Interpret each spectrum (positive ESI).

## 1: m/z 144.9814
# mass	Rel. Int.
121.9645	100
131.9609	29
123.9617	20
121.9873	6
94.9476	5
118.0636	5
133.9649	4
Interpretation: Reads as inorganic or metal-containing ion. Retention 8.2 min.

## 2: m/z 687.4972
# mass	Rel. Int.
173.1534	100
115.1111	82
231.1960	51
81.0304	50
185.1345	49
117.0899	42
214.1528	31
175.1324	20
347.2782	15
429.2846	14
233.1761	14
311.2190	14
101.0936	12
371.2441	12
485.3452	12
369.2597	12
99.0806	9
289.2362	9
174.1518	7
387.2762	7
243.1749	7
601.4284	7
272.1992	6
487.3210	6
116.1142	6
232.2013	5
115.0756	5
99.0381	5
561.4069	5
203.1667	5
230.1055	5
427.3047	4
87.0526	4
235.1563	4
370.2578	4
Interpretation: Fragments with one fitting formula: 173.1534 C10H21O2+, 115.0756 C6H11O2+, 99.0806 C6H11O+. No confident formula. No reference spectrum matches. Retention 8.3 min.

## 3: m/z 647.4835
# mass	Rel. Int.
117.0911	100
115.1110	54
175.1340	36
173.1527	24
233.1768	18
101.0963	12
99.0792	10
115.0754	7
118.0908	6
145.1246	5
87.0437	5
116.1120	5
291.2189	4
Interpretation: Fragments with one fitting formula: 117.0911 C6H13O2+, 115.0754 C6H11O2+, 101.0963 C6H13O+. No confident formula. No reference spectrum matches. Retention 8.1 min.

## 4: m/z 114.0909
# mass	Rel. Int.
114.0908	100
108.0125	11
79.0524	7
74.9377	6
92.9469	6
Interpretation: Ion formula C6H12NO+; adduct and structure open. This scan alone may not settle the call. Retention 8.3 min.

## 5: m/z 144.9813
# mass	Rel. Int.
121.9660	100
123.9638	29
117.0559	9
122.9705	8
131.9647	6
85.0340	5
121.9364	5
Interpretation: Reads as inorganic or metal-containing ion. Retention 8.2 min.

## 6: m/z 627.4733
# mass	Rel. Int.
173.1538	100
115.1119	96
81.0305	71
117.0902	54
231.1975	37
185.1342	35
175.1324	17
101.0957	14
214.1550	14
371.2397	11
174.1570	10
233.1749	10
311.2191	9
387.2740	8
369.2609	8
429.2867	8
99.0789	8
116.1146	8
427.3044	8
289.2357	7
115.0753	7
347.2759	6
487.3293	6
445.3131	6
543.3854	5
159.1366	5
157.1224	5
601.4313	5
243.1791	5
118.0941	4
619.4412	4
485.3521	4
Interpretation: Fragments with one fitting formula: 173.1538 C10H21O2+, 115.1119 C7H15O+, 115.0753 C6H11O2+. No confident formula. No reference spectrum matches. Retention 8.0 min.

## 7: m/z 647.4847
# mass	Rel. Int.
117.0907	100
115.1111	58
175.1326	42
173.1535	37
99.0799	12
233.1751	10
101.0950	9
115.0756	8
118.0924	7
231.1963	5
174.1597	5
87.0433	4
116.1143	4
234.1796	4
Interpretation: Fragments with one fitting formula: 173.1535 C10H21O2+, 115.0756 C6H11O2+. Candidate ion formulas, none certain: C34H67N2O9+ (score 0.16, explains 83%). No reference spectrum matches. Retention 8.1 min.

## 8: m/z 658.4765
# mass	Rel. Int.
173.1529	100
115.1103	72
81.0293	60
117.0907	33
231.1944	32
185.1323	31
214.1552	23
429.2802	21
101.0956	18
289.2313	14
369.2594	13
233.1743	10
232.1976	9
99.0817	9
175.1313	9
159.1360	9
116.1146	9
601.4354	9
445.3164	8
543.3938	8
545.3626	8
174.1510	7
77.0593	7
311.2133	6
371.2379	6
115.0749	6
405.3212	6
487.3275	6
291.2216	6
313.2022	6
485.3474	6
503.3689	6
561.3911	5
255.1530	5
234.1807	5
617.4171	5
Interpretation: Fragments with one fitting formula: 117.0907 C6H13O2+, 77.0593 C3H9O2+. No confident formula. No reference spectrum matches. Retention 8.1 min.

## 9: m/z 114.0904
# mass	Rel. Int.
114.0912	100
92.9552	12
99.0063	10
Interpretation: Best ion formula, uncertain: C6H12NO+. Retention 8.2 min.

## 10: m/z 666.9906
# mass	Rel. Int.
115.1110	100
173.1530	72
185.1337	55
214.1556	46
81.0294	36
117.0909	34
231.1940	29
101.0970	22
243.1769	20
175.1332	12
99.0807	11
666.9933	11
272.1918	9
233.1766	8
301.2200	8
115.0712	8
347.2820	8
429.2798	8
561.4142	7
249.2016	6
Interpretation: Fragments with one fitting formula: 117.0909 C6H13O2+, 99.0807 C6H11O+. No confident formula. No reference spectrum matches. Retention 8.1 min.

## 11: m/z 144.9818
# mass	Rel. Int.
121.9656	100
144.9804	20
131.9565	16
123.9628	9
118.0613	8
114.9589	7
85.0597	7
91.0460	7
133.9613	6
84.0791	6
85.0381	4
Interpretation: Reads as inorganic or metal-containing ion. Retention 8.3 min.

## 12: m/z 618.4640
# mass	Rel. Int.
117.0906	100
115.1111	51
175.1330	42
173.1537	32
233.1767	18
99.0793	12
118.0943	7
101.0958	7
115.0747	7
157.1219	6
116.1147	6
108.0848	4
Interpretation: Fragments with one fitting formula: 173.1537 C10H21O2+, 157.1219 C9H17O2+. No confident formula. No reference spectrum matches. Retention 8.0 min.

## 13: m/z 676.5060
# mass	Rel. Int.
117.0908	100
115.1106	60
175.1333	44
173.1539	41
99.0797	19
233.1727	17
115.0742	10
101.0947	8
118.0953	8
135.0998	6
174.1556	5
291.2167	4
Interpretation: Fragments with one fitting formula: 135.0998 C6H15O3+, 117.0908 C6H13O2+. No confident formula. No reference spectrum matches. Retention 8.3 min.

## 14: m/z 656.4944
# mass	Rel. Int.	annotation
173.1542	100
115.1111	99	C7H15O+
81.0303	67
117.0907	56	C6H13O2+
231.1954	39	C13H27O3+
185.1352	38
214.1551	22
429.2822	16
175.1313	15	C9H19O3+
233.1761	14	C15H23NO+•
101.0949	14	C6H13O+
174.1584	13
232.1968	11
99.0805	10	C6H11O+
311.2196	8	C18H31O4+
116.1145	8
243.1736	7	C17H23O+
347.2795	7
118.0914	7
445.3105	7
289.2388	7
369.2578	7
371.2436	6
487.3270	5
159.1359	5	C9H19O2+
115.0736	5	C6H11O2+
427.2970	5
601.4257	5
617.4255	4
206.1401	4
387.2704	4
Interpretation: Likely formula C33H66O11 ([M+NH4]+, ion C33H70NO11+). Retention 8.1 min.

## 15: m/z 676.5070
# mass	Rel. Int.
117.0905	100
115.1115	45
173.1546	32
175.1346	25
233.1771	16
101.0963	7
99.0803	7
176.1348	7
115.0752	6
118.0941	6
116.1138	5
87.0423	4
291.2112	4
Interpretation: Fragments with one fitting formula: 115.0752 C6H11O2+, 101.0963 C6H13O+, 99.0803 C6H11O+. No confident formula. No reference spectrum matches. Retention 8.3 min.

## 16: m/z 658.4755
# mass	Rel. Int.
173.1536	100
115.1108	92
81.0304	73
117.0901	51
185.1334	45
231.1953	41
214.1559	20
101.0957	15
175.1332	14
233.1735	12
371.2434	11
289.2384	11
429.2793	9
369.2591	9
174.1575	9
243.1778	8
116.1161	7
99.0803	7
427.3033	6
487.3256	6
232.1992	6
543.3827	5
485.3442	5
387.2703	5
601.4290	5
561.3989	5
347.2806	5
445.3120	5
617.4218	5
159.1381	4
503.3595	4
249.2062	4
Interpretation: Fragments with one fitting formula: 173.1536 C10H21O2+, 99.0803 C6H11O+. No confident formula. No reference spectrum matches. Retention 8.1 min.

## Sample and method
Source: Escherichia coli
Acquired on: maXis 4G
Preparation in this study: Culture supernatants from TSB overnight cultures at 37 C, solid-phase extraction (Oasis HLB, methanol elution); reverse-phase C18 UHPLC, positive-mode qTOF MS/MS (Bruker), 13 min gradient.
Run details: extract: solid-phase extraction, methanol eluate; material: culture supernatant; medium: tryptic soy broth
Project: AMG Bloom Attack
Tags: bacteria, cultures, bloom
